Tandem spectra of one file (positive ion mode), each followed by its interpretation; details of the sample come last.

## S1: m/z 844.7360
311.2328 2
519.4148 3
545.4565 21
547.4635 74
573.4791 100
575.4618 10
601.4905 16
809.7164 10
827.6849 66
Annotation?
The ion is C53H98NO6+. tR 26.6 min.

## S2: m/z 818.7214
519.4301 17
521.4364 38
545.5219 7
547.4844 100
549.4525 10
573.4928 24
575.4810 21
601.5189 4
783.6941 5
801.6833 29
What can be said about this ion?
The ion is C51H96NO6+. tR 26.6 min.

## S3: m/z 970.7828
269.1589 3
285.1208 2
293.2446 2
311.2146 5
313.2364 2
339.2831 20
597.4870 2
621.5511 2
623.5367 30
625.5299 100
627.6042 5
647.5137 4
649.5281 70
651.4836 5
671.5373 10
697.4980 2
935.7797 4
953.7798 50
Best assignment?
Tentative composition C63H104NO6+. Likely class: Glycerolipids. tR 26.6 min.

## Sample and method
Species: Homo sapiens
Instrument: LTQ Orbitrap Velos
Time: 24 h post infection
Method: positive ion mode lipidomics, LC-MS/MS
Material: cultured cells (lipid extract)
Treatment: Zika virus infection
Strain: Huh7 cell line
Dataset: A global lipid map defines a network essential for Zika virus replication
Tags: lipidomics, Zika virus
MassIVE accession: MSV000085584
